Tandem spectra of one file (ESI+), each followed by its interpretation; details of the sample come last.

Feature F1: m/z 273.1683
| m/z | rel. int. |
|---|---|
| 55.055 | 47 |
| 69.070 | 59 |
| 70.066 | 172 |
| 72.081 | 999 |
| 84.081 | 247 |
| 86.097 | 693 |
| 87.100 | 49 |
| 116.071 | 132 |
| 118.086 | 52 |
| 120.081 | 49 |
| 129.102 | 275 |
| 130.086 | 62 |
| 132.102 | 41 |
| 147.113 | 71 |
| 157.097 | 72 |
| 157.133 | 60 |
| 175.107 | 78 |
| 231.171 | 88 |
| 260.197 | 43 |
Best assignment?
By mass alone: 86.097 C5H12N+, 84.081 C5H10N+, 72.081 C4H10N+, 70.066 C4H8N+, 69.070 C5H9+. Commonly read as 86.097 (leucine or isoleucine immonium), 84.081 (lysine or pipecolate immonium), 70.066 (proline immonium), though other structures fit. No confident formula. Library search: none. RT 75 s.

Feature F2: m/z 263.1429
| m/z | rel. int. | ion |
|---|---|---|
| 70.066 | 294 | C4H8N+ loss of C7H15NO3S |
| 86.097 | 999 | C5H12N+ loss of C6H11NO3S |
| 87.100 | 57 |  |
| 144.081 | 59 | C10H10N+ loss of CH13NO3S |
| 150.059 | 190 | C5H12NO2S+ loss of C6H11NO |
| 159.092 | 62 | C10H11N2+ loss of CH12O3S |
| 245.092 | 80 |  |
| 263.141 | 95 | C11H23N2O3S+ (precursor) |
What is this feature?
[M+H]+ of C11H22N2O3S; probably Leu-met, CSCCC(NC(=O)C(N)CC(C)C)C(=O)O or a near isomer. Confidence 0.73. RT 78 s.
Possible structures for C11H22N2O3S [M+H]+ (probability): Leu-met, CSCCC(NC(=O)C(N)CC(C)C)C(=O)O: 0.39; H-Ile-Met-OH, CCC(C)C(N)C(=O)NC(CCSC)C(=O)O: 0.06; none of these: 0.55

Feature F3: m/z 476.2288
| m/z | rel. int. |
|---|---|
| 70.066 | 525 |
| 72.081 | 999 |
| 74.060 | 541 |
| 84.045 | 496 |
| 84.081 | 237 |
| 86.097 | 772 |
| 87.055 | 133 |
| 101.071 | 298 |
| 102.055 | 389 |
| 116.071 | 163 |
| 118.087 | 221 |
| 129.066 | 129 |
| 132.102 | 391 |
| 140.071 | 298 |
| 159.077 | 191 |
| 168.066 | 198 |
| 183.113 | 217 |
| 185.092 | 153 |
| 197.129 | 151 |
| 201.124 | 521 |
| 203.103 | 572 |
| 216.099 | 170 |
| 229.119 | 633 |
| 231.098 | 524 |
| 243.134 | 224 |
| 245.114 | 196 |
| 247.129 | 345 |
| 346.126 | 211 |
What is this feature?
By mass alone: 118.087 C5H12NO2+, 116.071 C5H10NO2+, 102.055 C4H8NO2+, 101.071 C4H9N2O+, 87.055 C3H7N2O+, 86.097 C5H12N+, 84.081 C5H10N+, 84.045 C4H6NO+, 74.060 C3H8NO+, 72.081 C4H10N+, 70.066 C4H8N+. Commonly read as 86.097 (leucine or isoleucine immonium), 84.081 (lysine or pipecolate immonium), 84.045 (glutamate or glutamine fragment), though other structures fit. No confident formula. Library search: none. RT 79 s.

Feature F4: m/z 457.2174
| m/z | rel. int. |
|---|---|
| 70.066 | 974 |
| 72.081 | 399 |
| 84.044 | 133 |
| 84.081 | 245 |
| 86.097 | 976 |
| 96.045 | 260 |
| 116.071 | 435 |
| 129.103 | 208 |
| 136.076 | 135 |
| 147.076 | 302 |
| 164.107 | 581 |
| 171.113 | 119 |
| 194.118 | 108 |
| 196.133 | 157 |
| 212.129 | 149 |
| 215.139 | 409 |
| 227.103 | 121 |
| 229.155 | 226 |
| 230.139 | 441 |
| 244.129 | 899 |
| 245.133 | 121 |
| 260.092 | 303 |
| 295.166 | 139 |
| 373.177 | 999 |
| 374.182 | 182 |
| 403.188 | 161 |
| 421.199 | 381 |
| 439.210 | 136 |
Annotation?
Mass differences fit C6H10O5 to 295.166. By mass alone: 147.076 C5H11N2O3+, 116.071 C5H10NO2+, 86.097 C5H12N+, 84.081 C5H10N+, 84.044 C4H6NO+, 72.081 C4H10N+, 70.066 C4H8N+. Commonly read as 86.097 (leucine or isoleucine immonium), 84.081 (lysine or pipecolate immonium), 70.066 (proline immonium), though other structures fit. Ranked ion formulas (unconfirmed): C21H33N2O9+ 0.42. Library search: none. RT 72 s.

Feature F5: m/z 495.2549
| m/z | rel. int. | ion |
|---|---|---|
| 60.045 | 68 | C2H6NO+ |
| 70.066 | 226 | C4H8N+ |
| 72.081 | 256 | C4H10N+ |
| 73.029 | 80 | C3H5O2+ |
| 81.034 | 56 | C5H5O+ |
| 84.045 | 99 | C4H6NO+ |
| 84.081 | 139 | C5H10N+ |
| 86.097 | 448 | C5H12N+ |
| 96.044 | 95 | C5H6NO+ |
| 110.071 | 127 | C5H8N3+ |
| 120.081 | 282 |  |
| 129.102 | 69 |  |
| 132.102 | 71 | C6H14NO2+ |
| 150.092 | 223 | C9H12NO+ |
| 152.107 | 92 | C9H14NO+ |
| 164.107 | 215 | C10H14NO+ |
| 166.123 | 106 | C10H16NO+ |
| 186.112 | 75 | C9H16NO3+ |
| 200.127 | 92 |  |
| 216.098 | 57 | C8H14N3O4+ |
| 231.171 | 173 | C11H23N2O3+ |
| 249.124 | 54 | C13H17N2O3+ |
| 263.175 | 110 | C15H23N2O2+ |
| 279.134 | 58 | C14H19N2O4+ |
| 309.181 | 999 | C16H25N2O4+ loss of C6H10N4O3 |
| 310.184 | 186 |  |
| 327.192 | 57 |  |
| 345.203 | 255 |  |
Best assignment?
Likely formula C22H34N6O7 ([M+H]+, ion C22H35N6O7+). This scan alone may not settle the call. Confidence 0.79. RT 75 s.

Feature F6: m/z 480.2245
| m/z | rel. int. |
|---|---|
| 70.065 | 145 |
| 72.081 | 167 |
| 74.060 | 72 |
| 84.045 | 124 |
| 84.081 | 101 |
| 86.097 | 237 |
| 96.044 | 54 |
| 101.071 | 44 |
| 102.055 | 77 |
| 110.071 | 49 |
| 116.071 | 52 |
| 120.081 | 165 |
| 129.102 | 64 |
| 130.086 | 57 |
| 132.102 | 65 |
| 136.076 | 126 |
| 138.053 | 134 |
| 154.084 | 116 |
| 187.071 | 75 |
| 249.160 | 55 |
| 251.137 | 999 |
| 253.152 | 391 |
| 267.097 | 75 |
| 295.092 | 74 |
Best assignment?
By mass alone: 116.071 C5H10NO2+, 102.055 C4H8NO2+, 86.097 C5H12N+, 84.081 C5H10N+, 84.045 C4H6NO+, 74.060 C3H8NO+, 72.081 C4H10N+, 70.065 C4H8N+. Commonly read as 86.097 (leucine or isoleucine immonium), though other structures fit. No confident formula. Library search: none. RT 73 s.

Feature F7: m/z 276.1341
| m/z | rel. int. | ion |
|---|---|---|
| 70.066 | 55 | C4H8N+ |
| 72.081 | 56 | C4H10N+ |
| 84.045 | 109 | C4H6NO+ loss of C10H12N2O2 |
| 84.081 | 63 | C5H10N+ loss of C9H8N2O3 |
| 86.097 | 112 | C5H12N+ loss of C9H6N2O3 |
| 88.039 | 89 | C3H6NO2+ loss of C11H12N2O |
| 110.071 | 41 | C5H8N3+ loss of C9H10O3 |
| 116.071 | 60 | C5H10NO2+ loss of C9H8N2O |
| 120.081 | 213 |  |
| 129.102 | 51 |  |
| 130.065 | 209 | C9H8N+ loss of C5H10N2O3 |
| 132.081 | 294 | C9H10N+ loss of C5H8N2O3 |
| 136.076 | 56 | C8H10NO+ loss of C6H8N2O2 |
| 144.081 | 531 | C10H10N+ loss of C4H8N2O3 |
| 145.084 | 54 |  |
| 159.092 | 999 | C10H11N2+ loss of C4H7NO3 |
| 160.096 | 111 |  |
| 166.087 | 107 | C9H12NO2+ loss of C5H6N2O |
| 170.060 | 239 | C11H8NO+ loss of C3H10N2O2 |
| 188.071 | 99 | C11H10NO2+ loss of C3H8N2O |
| 231.113 | 145 | C13H15N2O2+ loss of CH3NO |
| 259.108 | 685 | C14H15N2O3+ loss of NH3 |
| 260.111 | 123 |  |
| 276.134 | 53 | C14H18N3O3+ (precursor) |
Identity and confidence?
[M+H]+ of C14H17N3O3; a weak lead is tryptophylalanine, CC(NC(=O)C(N)Cc1c[nH]c2ccccc12)C(=O)O or something close to it. Likely class: Carboxylic acids and derivatives. Confidence 0.65. RT 76 s.
Possible structures for C14H17N3O3 [M+H]+ (probability): tryptophylalanine, CC(NC(=O)C(N)Cc1c[nH]c2ccccc12)C(=O)O: 0.65; Alanyl-tryptophan, CC(N)C(=O)NC(Cc1c[nH]c2ccccc12)C(=O)O: 0.04; none of these: 0.31

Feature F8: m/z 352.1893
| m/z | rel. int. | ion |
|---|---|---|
| 70.066 | 221 | C4H8N+ |
| 72.081 | 518 | C4H10N+ |
| 84.045 | 118 | C4H6NO+ |
| 84.081 | 195 | C5H10N+ |
| 86.097 | 387 | C5H12N+ |
| 120.081 | 999 |  |
| 121.084 | 82 |  |
| 129.102 | 88 |  |
| 130.086 | 79 | C6H12NO2+ |
| 136.076 | 481 | C8H10NO+ |
| 141.066 | 68 | C6H9N2O2+ |
| 143.118 | 435 | C7H15N2O+ |
| 159.113 | 69 | C7H15N2O2+ loss of C10H11NO3 |
| 166.086 | 83 | C9H12NO2+ loss of C8H14N2O3 |
| 169.061 | 89 | C7H9N2O3+ loss of C10H17NO2 |
| 171.113 | 153 | C8H15N2O2+ loss of C9H11NO3 |
| 175.087 | 87 | C10H11N2O+ loss of C7H15NO4 |
| 182.081 | 96 | C9H12NO3+ loss of C8H14N2O2 |
| 186.088 | 94 | C7H12N3O3+ loss of C10H14O2 |
| 195.074 | 131 |  |
| 217.098 | 117 | C12H13N2O2+ loss of C5H13NO3 |
| 235.108 | 430 | C12H15N2O3+ loss of C5H11NO2 |
| 236.111 | 72 |  |
| 240.096 | 336 |  |
| 249.160 | 136 | C14H21N2O2+ loss of C3H5NO3 |
| 263.103 | 119 | C13H15N2O4+ loss of C4H11NO |
| 308.158 | 133 |  |
| 352.187 | 134 | C17H26N3O5+ (precursor) |
Best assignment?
Tentative composition C17H26N3O5+. This scan alone may not settle the call. Confidence 0.58. RT 78 s.

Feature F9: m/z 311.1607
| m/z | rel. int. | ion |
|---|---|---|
| 60.045 | 237 | C2H6NO+ |
| 70.066 | 81 | C4H8N+ |
| 72.081 | 74 | C4H10N+ |
| 84.081 | 273 | C5H10N+ |
| 86.097 | 131 | C5H12N+ |
| 116.071 | 29 | C5H10NO2+ loss of C10H13NO3 |
| 117.066 | 186 | C4H9N2O2+ loss of C11H14O3 |
| 120.081 | 654 |  |
| 121.084 | 84 |  |
| 126.092 | 55 | C7H12NO+ loss of C8H11NO4 |
| 129.102 | 31 |  |
| 130.086 | 156 | C6H12NO2+ loss of C9H11NO3 |
| 140.071 | 227 | C7H10NO2+ loss of C8H13NO3 |
| 145.061 | 172 | C5H9N2O3+ loss of C10H14O2 |
| 154.086 | 41 | C8H12NO2+ loss of C7H11NO3 |
| 166.086 | 592 | C9H12NO2+ loss of C6H11NO3 |
| 167.090 | 89 |  |
| 177.102 | 99 | C10H13N2O+ loss of C5H10O4 |
| 199.069 | 55 |  |
| 211.106 | 27 |  |
| 223.108 | 168 | C11H15N2O3+ loss of C4H8O2 |
| 224.111 | 27 |  |
| 268.127 | 34 |  |
| 269.149 | 54 | C13H21N2O4+ loss of C2H2O |
| 311.160 | 999 | C15H23N2O5+ (precursor) |
Which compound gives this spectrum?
Likely formula C15H22N2O5 ([M+H]+, ion C15H23N2O5+). Confidence 0.74. RT 71 s.

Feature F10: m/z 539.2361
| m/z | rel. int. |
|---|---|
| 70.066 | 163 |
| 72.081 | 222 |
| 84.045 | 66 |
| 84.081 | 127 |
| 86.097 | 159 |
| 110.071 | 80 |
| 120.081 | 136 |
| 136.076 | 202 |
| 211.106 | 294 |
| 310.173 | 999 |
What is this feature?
By mass alone: 86.097 C5H12N+, 84.081 C5H10N+, 84.045 C4H6NO+, 72.081 C4H10N+, 70.066 C4H8N+. Commonly read as 86.097 (leucine or isoleucine immonium), 70.066 (proline immonium), though other structures fit. No confident formula. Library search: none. RT 75 s.

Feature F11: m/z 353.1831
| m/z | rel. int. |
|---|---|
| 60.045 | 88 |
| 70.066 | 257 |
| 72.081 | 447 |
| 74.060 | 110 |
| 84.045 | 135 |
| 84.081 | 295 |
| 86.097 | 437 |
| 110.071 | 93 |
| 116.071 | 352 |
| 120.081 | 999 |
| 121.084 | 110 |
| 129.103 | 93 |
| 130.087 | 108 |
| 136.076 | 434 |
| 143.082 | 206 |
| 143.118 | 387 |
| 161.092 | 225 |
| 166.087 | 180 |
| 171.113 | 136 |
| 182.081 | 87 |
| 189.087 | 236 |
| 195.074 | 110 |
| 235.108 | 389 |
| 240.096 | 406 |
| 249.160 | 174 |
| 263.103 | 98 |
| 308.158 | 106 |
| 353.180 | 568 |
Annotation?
By mass alone: 116.071 C5H10NO2+, 86.097 C5H12N+, 84.081 C5H10N+, 84.045 C4H6NO+, 74.060 C3H8NO+, 72.081 C4H10N+, 70.066 C4H8N+, 60.045 C2H6NO+. Commonly read as 86.097 (leucine or isoleucine immonium), 84.081 (lysine or pipecolate immonium), 70.066 (proline immonium), though other structures fit. Ranked ion formulas (unconfirmed): C16H25N4O5+ 0.30. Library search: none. RT 77 s.

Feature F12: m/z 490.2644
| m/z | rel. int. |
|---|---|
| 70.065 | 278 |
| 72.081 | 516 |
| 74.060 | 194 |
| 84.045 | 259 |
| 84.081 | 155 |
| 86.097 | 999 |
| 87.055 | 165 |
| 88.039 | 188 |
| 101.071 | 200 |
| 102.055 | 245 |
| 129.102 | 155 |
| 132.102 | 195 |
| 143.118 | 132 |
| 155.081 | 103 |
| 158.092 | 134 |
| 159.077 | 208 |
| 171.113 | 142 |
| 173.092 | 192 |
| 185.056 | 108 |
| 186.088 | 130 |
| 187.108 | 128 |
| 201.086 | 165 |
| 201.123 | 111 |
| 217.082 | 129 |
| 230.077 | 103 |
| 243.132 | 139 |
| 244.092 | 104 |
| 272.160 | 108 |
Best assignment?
By mass alone: 158.092 C6H12N3O2+, 102.055 C4H8NO2+, 101.071 C4H9N2O+, 88.039 C3H6NO2+, 87.055 C3H7N2O+, 86.097 C5H12N+, 84.081 C5H10N+, 84.045 C4H6NO+, 74.060 C3H8NO+, 72.081 C4H10N+, 70.065 C4H8N+. Commonly read as 86.097 (leucine or isoleucine immonium), 84.081 (lysine or pipecolate immonium), 84.045 (glutamate or glutamine fragment), though other structures fit. No confident formula. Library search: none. RT 74 s.

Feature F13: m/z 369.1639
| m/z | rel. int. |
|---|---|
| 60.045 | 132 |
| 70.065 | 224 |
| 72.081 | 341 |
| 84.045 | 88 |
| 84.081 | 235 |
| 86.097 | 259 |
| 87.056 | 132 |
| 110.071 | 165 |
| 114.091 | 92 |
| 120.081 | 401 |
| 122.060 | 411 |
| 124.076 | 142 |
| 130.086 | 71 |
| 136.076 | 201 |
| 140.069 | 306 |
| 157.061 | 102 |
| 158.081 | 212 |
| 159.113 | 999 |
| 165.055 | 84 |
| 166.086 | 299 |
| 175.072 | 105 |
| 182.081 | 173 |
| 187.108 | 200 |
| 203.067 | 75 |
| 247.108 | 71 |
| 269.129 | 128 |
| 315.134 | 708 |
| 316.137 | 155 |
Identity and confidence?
Mass differences fit 3 H2O to 315.134, C8H13NO5 to 166.086. By mass alone: 87.056 C3H7N2O+, 86.097 C5H12N+, 84.081 C5H10N+, 84.045 C4H6NO+, 72.081 C4H10N+, 70.065 C4H8N+, 60.045 C2H6NO+. Commonly read as 86.097 (leucine or isoleucine immonium), 84.081 (lysine or pipecolate immonium), 70.065 (proline immonium), though other structures fit. No confident formula. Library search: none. RT 71 s.

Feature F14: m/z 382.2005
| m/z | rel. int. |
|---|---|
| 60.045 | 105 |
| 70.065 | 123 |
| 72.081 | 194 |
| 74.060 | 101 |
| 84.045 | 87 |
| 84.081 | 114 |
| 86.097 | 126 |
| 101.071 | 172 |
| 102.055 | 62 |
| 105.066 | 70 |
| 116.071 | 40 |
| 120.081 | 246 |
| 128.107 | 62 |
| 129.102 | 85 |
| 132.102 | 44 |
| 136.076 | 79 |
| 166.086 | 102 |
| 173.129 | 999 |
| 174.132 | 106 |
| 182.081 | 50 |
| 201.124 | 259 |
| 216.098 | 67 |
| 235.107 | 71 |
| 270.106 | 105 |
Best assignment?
By mass alone: 102.055 C4H8NO2+, 101.071 C4H9N2O+, 86.097 C5H12N+, 84.081 C5H10N+, 84.045 C4H6NO+, 74.060 C3H8NO+, 72.081 C4H10N+, 70.065 C4H8N+, 60.045 C2H6NO+. No confident formula. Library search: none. RT 74 s.

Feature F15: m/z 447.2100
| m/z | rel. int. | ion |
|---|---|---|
| 70.066 | 366 | C4H8N+ |
| 72.081 | 757 | C4H10N+ |
| 74.060 | 166 | C3H8NO+ |
| 84.045 | 370 | C4H6NO+ |
| 84.081 | 185 | C5H10N+ |
| 86.097 | 999 | C5H12N+ |
| 88.039 | 102 | C3H6NO2+ |
| 101.071 | 221 | C4H9N2O+ |
| 102.055 | 459 | C4H8NO2+ |
| 129.103 | 114 |  |
| 132.102 | 354 | C6H14NO2+ |
| 136.076 | 116 | C8H10NO+ |
| 141.066 | 180 | C6H9N2O2+ |
| 155.082 | 130 | C7H11N2O2+ |
| 159.077 | 223 | C6H11N2O3+ |
| 173.093 | 335 | C7H13N2O3+ |
| 187.072 | 304 | C7H11N2O4+ |
| 187.108 | 108 | C8H15N2O3+ |
| 197.129 | 179 | C10H17N2O2+ |
| 201.087 | 314 | C8H13N2O4+ |
| 201.124 | 292 | C9H17N2O3+ |
| 216.098 | 100 | C8H14N3O4+ |
| 229.119 | 117 | C10H17N2O4+ |
| 242.150 | 118 | C11H20N3O3+ |
| 243.134 | 263 | C11H19N2O4+ |
| 244.093 | 155 | C9H14N3O5+ |
| 247.128 | 225 | C10H19N2O5+ |
| 316.112 | 138 | C12H18N3O7+ loss of C6H13NO2 |
Identity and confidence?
Likely formula C18H30N4O9 ([M+H]+, ion C18H31N4O9+). Confidence 0.78. RT 79 s.

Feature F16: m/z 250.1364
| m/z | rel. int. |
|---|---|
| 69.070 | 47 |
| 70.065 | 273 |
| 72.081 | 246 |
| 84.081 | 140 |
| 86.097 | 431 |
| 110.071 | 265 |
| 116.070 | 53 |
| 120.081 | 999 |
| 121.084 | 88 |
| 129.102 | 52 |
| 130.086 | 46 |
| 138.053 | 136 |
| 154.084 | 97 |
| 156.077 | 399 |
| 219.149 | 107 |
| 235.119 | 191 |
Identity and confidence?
By mass alone: 86.097 C5H12N+, 84.081 C5H10N+, 72.081 C4H10N+, 70.065 C4H8N+. Commonly read as 86.097 (leucine or isoleucine immonium), 70.065 (proline immonium), though other structures fit. No confident formula. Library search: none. RT 71 s.

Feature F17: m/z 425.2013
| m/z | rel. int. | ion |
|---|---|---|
| 70.066 | 269 | C4H8N+ |
| 72.081 | 727 | C4H10N+ |
| 81.034 | 182 | C5H5O+ |
| 84.045 | 178 | C4H6NO+ |
| 84.081 | 354 | C5H10N+ |
| 86.097 | 999 | C5H12N+ |
| 96.045 | 152 | C5H6NO+ |
| 110.071 | 238 | C5H8N3+ |
| 116.071 | 118 | C5H10NO2+ |
| 120.081 | 519 |  |
| 129.103 | 270 |  |
| 136.076 | 692 | C8H10NO+ |
| 164.107 | 306 | C10H14NO+ |
| 166.087 | 164 | C9H12NO2+ |
| 194.118 | 125 | C11H16NO2+ |
| 196.133 | 113 | C11H18NO2+ |
| 228.068 | 144 |  |
| 230.139 | 377 | C11H20NO4+ loss of C6H10N3NaO3 |
| 249.160 | 280 | C14H21N2O2+ loss of C3H9N2NaO5 |
| 277.118 | 112 | C14H17N2O4+ loss of C3H13N2NaO3 |
| 311.134 | 146 |  |
| 341.154 | 563 |  |
| 342.156 | 137 |  |
| 355.130 | 117 |  |
| 371.164 | 320 |  |
| 389.175 | 312 |  |
| 407.188 | 132 | C17H28N4NaO6+ loss of H2O |
| 425.197 | 210 | C17H30N4NaO7+ (precursor) |
Which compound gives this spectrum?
Likely formula C17H30N4O7 ([M+Na]+, ion C17H30N4NaO7+). This ion alone may not settle the call. Confidence 0.90. RT 78 s.

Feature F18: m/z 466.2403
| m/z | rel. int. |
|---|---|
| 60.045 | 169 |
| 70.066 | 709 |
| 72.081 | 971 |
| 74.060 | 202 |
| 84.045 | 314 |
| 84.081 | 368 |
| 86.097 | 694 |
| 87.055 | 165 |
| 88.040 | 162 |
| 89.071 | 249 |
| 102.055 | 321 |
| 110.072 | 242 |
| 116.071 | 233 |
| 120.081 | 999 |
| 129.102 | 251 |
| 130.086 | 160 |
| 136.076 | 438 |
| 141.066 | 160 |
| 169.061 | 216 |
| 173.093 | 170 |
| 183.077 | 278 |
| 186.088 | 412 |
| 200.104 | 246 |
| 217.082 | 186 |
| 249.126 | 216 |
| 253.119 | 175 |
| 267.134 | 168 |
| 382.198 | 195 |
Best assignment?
By mass alone: 141.066 C6H9N2O2+, 116.071 C5H10NO2+, 102.055 C4H8NO2+, 89.071 C3H9N2O+, 88.040 C3H6NO2+, 87.055 C3H7N2O+, 86.097 C5H12N+, 84.081 C5H10N+, 84.045 C4H6NO+, 74.060 C3H8NO+, 72.081 C4H10N+, 70.066 C4H8N+, 60.045 C2H6NO+. Commonly read as 86.097 (leucine or isoleucine immonium), 84.081 (lysine or pipecolate immonium), 84.045 (glutamate or glutamine fragment), though other structures fit. No confident formula. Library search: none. RT 80 s.

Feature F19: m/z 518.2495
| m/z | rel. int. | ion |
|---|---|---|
| 70.065 | 292 | C4H8N+ |
| 72.081 | 865 | C4H10N+ |
| 74.060 | 109 | C3H8NO+ |
| 84.045 | 237 | C4H6NO+ |
| 84.081 | 133 | C5H10N+ |
| 86.097 | 999 | C5H12N+ |
| 87.056 | 125 | C3H7N2O+ |
| 90.055 | 110 | C3H8NO2+ |
| 101.071 | 196 | C4H9N2O+ |
| 102.055 | 421 | C4H8NO2+ |
| 110.071 | 159 | C5H8N3+ |
| 116.071 | 108 | C5H10NO2+ |
| 129.066 | 146 | C5H9N2O2+ |
| 132.102 | 158 | C6H14NO2+ |
| 141.066 | 117 | C6H9N2O2+ |
| 143.118 | 257 | C7H15N2O+ |
| 159.077 | 408 | C6H11N2O3+ |
| 159.091 | 119 | C10H11N2+ |
| 171.113 | 391 | C8H15N2O2+ |
| 173.092 | 169 | C7H13N2O3+ |
| 173.129 | 122 | C8H17N2O2+ |
| 186.088 | 118 | C7H12N3O3+ |
| 187.072 | 425 | C7H11N2O4+ |
| 189.123 | 148 | C8H17N2O3+ |
| 201.087 | 117 | C8H13N2O4+ |
| 201.123 | 186 | C9H17N2O3+ |
| 215.139 | 126 | C10H19N2O3+ |
| 316.113 | 346 | C12H18N3O7+ |
What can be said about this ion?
Likely formula C21H35N5O10 ([M+H]+, ion C21H36N5O10+). This scan alone may not settle the call. Confidence 0.87. RT 72 s.

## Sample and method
Source: Mus musculus
Acquired on: QExactive
Study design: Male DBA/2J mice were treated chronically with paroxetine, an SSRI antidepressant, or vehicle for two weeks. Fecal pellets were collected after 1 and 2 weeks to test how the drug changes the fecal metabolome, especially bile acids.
Time: 2 weeks
Strain: DBA/2J
Material: feces
Project: Mouse Paroxetine administration
MassIVE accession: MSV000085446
